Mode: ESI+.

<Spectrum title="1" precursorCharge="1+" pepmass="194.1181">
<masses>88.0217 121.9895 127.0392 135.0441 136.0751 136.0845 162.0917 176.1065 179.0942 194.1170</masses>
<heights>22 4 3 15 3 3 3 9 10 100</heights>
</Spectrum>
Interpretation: Likely formula C11H15NO2 ([M+H]+, ion C11H16NO2+). (p = 0.79). tR 0.7 min.
Fragment ions: 135.0441 C8H7O2+ loss of C3H9N; 136.0751 C8H10NO+ loss of C3H6O; 162.0917 C10H12NO+ loss of CH4O; 176.1065 C11H14NO+ loss of H2O; 179.0942 C10H13NO2+•; 194.1170 precursor

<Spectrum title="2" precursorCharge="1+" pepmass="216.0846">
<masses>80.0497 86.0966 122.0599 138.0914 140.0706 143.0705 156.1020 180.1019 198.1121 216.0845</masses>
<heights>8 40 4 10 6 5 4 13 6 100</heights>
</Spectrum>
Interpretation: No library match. Formula: undetermined. Small ions: 122.0599 C7H8NO+, 86.0966 C5H12N+, 80.0497 C5H6N+. Often a marker: 86.0966 (leucine or isoleucine immonium); isomers are possible. tR 1.2 min.

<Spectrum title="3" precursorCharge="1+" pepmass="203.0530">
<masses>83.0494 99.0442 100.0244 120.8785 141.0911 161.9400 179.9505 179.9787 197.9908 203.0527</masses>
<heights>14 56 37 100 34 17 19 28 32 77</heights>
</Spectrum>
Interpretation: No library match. Formula: undetermined. tR 0.8 min.

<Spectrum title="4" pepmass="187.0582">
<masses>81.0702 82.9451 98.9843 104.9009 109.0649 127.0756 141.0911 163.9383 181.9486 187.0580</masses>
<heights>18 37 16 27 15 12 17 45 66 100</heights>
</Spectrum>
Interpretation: Ion formula probably C6H12NaO5+. Some main peaks are unassigned, so the spectrum may be mixed. tR 0.7 min.

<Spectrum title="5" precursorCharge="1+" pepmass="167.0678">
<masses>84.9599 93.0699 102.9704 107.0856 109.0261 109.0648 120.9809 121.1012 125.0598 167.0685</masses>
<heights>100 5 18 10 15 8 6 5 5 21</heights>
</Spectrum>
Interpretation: Ion formula probably C7H12NaO3+. Some main peaks are unassigned, so the spectrum may be mixed. tR 1.3 min.

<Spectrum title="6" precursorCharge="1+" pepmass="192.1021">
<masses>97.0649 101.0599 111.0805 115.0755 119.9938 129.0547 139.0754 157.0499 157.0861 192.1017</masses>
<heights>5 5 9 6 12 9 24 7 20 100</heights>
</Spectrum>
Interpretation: Ion formula probably C11H14NO2+. tR 1.2 min.

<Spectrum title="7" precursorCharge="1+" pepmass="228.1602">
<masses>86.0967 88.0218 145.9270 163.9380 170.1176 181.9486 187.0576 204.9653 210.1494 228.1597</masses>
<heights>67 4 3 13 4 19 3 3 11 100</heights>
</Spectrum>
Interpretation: Ion formula probably C12H22NO3+. The call may need more than this one scan. (p = 0.68). tR 0.7 min.
Fragment ions: 86.0967 C5H12N+; 170.1176 C9H16NO2+ loss of C3H6O; 210.1494 C12H20NO2+ loss of H2O; 228.1597 precursor

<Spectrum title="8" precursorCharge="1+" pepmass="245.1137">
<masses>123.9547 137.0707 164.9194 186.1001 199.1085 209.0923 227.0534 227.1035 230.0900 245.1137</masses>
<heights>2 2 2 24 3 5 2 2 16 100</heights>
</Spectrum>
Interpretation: Likely Palythine, COC1=C(NCC(=O)O)CC(O)(CO)CC1=N (C10H16N2O5, [M+H]+). Likely class: Carboxylic acids and derivatives. (p = 0.77). tR 0.8 min.
Candidates for C10H16N2O5 [M+H]+, with the chance of each: Palythine, COC1=C(NCC(=O)O)CC(O)(CO)CC1=N, p=0.77; none of these, p=0.23
Fragment ions: 137.0707 C7H9N2O+; 199.1085 C9H15N2O3+ loss of CH2O2; 209.0923 C10H13N2O3+ loss of 2 H2O; 227.1035 C10H15N2O4+ loss of H2O; 230.0900 C9H14N2O5+•; 245.1137 precursor

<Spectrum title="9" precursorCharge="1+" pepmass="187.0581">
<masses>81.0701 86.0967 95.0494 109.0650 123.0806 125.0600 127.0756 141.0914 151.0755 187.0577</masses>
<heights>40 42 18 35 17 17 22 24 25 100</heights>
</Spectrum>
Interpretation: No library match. Formula: undetermined. tR 0.9 min.

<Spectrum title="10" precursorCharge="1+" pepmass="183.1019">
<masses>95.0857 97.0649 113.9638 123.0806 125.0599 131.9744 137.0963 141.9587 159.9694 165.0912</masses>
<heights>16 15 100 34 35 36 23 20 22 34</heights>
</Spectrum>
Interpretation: Likely formula C10H14O3 ([M+H]+, ion C10H15O3+). (p = 0.78). tR 0.8 min.
Fragment ions: 95.0857 C7H11+ loss of C3H4O3; 97.0649 C6H9O+ loss of C4H6O2; 125.0599 C7H9O2+ loss of C3H6O; 137.0963 C9H13O+ loss of CH2O2; 165.0912 C10H13O2+ loss of H2O

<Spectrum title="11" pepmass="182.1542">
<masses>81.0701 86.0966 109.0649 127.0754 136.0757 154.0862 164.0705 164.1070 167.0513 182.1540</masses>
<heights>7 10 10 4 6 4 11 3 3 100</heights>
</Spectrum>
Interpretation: Ion formula C11H20NO+; adduct and structure open. tR 1.2 min.

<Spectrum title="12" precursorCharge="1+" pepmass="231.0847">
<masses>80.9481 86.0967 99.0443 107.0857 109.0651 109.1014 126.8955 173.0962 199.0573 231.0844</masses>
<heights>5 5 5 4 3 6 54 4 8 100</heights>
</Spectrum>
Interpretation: Ion formula probably C8H16NaO6+. The call may need more than this one scan. tR 0.7 min.

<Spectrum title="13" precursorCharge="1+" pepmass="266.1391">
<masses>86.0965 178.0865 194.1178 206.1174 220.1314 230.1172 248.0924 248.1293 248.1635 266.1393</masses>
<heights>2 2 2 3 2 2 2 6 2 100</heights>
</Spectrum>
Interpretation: Ion formula C14H20NO4+; adduct and structure open. (p = 0.99). tR 1.2 min.
Fragment ions: 86.0965 C5H12N+; 178.0865 C10H12NO2+ loss of C4H8O2; 194.1178 C11H16NO2+ loss of C3H4O2; 206.1174 C12H16NO2+ loss of C2H4O2; 230.1172 C14H16NO2+ loss of 2 H2O; 266.1393 precursor

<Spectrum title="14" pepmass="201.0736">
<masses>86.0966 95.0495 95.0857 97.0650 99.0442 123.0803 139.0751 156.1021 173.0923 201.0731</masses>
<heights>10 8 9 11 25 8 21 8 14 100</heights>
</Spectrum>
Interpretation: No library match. Formula: undetermined. tR 1.0 min.

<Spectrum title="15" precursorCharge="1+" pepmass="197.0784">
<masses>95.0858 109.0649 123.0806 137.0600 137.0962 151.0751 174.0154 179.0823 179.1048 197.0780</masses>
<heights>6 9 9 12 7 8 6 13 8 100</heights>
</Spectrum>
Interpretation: Ion formula C8H14NaO4+; adduct and structure open. Another ion of the same compound would help confirm this. tR 1.2 min.

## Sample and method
Source given for the study: environmental samples
Mass spectrometer: Q Exactive
Preparation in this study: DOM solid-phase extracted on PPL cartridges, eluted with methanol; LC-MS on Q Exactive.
Sample: material: seawater dissolved organic matter (PPL extract); setting: water depth 2 m; extract: PPL solid-phase extraction, methanol
Project: DOM - Patagonia Fjord
